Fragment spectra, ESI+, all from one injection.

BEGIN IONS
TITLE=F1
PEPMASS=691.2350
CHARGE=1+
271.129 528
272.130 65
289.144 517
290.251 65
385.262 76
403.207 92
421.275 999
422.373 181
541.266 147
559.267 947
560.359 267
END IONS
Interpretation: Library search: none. Candidate ion formulas, none certain: C32H39N2O15+ 0.39. Retention 2599 s. Collision energy 35.

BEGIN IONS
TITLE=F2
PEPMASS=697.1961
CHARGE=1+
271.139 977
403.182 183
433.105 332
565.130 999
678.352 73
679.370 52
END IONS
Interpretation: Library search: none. Candidate ion formulas, none certain: C25H38N4O17P+ 0.16. Retention 2601 s. Collision energy 35.

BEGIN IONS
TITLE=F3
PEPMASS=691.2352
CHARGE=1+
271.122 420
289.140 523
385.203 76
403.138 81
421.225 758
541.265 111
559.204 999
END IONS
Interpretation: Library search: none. Candidate ion formulas, none certain: C32H39N2O15+ 0.14; C33H43N2O10S2+ 0.10. Retention 2604 s. Collision energy 35.

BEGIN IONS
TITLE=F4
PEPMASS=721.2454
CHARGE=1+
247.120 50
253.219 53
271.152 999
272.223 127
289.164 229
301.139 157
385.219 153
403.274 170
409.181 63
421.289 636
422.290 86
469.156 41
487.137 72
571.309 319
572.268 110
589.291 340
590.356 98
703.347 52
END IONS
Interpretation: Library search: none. Candidate ion formulas, none certain: C25H47N4O16P2+ 0.33. Retention 2610 s. Collision energy 35.

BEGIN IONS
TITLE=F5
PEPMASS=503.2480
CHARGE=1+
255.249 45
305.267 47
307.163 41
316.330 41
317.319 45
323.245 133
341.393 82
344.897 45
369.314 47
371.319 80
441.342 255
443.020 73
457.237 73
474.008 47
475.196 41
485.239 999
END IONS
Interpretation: Best ion formula, uncertain: C24H39O11+. Retention 2610 s. Collision energy 35.
Fragment ions: 485.239 C24H37O10+

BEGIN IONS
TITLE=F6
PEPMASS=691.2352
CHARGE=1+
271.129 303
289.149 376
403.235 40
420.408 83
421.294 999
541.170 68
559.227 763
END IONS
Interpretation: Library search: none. Candidate ion formulas, none certain: C33H43N2O10S2+ 0.11. Retention 2626 s. Collision energy 35.

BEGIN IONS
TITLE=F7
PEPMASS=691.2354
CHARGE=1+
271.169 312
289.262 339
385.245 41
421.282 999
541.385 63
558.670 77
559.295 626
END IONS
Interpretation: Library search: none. Candidate ion formulas, none certain: C24H45N4O15P2+ 0.10. Retention 2627 s. Collision energy 35.

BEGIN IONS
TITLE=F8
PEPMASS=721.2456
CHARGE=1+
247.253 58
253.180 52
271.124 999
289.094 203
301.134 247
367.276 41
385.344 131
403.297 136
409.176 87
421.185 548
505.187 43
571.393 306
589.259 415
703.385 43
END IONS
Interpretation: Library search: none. Candidate ion formulas, none certain: C25H47N4O16P2+ 0.38. Retention 2632 s. Collision energy 35.

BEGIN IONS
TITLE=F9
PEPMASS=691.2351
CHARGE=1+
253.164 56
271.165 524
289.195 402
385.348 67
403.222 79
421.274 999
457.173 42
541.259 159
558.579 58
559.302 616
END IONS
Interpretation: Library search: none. Candidate ion formulas, none certain: C33H43N2O10S2+ 0.13. Retention 2632 s. Collision energy 35.

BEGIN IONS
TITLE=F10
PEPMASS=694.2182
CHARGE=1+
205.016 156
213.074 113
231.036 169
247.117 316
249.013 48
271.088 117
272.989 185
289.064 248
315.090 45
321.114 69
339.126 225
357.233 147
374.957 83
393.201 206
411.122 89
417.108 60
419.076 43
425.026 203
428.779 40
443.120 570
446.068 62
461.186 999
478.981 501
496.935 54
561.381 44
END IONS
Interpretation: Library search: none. No confident formula. Retention 2649 s. Collision energy 35.

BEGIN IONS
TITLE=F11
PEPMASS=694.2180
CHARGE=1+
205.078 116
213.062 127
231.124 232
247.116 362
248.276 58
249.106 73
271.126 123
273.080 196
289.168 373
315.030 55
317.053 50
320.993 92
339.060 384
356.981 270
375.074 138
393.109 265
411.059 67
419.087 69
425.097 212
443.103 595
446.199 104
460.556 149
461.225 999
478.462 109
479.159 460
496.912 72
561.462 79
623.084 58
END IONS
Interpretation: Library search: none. No confident formula. Retention 2651 s. Collision energy 35.

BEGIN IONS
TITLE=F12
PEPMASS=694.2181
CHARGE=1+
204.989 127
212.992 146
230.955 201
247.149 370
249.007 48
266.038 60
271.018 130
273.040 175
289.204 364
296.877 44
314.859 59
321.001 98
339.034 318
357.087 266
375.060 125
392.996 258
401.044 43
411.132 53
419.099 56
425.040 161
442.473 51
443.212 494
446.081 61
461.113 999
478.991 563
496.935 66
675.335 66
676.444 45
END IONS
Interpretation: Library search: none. No confident formula. Retention 2652 s. Collision energy 35.

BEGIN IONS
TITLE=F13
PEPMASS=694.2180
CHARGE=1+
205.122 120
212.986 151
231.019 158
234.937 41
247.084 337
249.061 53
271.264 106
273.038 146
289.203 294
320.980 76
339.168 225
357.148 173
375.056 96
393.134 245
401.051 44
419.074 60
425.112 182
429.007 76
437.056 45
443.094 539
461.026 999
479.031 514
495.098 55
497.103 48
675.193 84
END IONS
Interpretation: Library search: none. No confident formula. Retention 2654 s. Collision energy 35.

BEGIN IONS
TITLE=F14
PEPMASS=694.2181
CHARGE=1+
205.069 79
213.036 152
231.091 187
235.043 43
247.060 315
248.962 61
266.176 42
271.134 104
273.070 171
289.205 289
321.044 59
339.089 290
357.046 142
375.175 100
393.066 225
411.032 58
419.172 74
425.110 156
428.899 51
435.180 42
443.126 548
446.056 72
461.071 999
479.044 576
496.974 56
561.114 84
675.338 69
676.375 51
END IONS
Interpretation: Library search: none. No confident formula. Retention 2656 s. Collision energy 35.

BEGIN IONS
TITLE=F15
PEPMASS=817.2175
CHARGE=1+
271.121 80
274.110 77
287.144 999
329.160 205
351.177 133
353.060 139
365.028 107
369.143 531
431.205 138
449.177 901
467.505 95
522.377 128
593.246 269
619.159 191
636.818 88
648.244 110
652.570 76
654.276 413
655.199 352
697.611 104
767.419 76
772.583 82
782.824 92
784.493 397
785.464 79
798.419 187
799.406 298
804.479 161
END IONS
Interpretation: Best ion formula, uncertain: C38H41O20+. Retention 2663 s. Collision energy 35.
Fragment ions: 655.199 C33H35O14+ | 619.159 C36H27O10+ | 449.177 C30H25O4+ | 431.205 C24H31O7+ | 329.160 C16H25O7+ | 287.144 C21H19O+

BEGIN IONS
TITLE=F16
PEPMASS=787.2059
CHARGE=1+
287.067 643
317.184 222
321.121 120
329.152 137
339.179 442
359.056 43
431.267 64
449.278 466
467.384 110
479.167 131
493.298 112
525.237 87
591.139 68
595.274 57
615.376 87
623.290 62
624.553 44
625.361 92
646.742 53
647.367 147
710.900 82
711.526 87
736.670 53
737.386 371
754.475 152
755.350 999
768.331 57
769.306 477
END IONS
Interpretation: Best ion formula, uncertain: C35H40NaO19+. Much of the strong signal is not assigned to this ion. Retention 2664 s. Collision energy 35.

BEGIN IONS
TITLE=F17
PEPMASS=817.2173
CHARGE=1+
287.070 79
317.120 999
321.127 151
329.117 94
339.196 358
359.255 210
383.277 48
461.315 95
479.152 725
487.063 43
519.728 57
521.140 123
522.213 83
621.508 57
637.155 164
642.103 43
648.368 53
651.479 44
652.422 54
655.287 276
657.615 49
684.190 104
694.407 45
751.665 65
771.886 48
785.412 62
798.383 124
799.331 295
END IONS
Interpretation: Best ion formula, uncertain: C38H41O20+. This scan alone may not settle the call. Retention 2681 s. Collision energy 35.

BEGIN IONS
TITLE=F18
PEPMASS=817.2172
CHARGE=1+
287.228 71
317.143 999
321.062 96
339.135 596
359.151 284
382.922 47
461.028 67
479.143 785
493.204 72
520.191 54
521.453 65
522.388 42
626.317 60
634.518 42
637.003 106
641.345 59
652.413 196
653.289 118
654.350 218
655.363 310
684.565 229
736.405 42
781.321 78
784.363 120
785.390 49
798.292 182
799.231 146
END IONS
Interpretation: Best ion formula, uncertain: C38H41O20+. This scan alone may not settle the call. Retention 2682 s. Collision energy 35.

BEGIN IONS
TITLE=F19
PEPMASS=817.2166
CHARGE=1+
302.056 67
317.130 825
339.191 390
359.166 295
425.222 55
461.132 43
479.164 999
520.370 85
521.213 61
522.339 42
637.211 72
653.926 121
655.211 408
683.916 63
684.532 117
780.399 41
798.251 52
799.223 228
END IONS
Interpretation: Best ion formula, uncertain: C38H41O20+. This scan alone may not settle the call. Retention 2684 s. Collision energy 35.

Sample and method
Listed for the study as a whole: Petroselinum crispum, blank sample
MS platform: LTQ-FT (Thermo Fisher Scientific)
Run details: treatment: cultivation shelf grown, 15N labeled; organism: Petroselinum crispum; cultivar: Paramount; tissue: shoot
Title: LC-MS analysis of parsley
Repository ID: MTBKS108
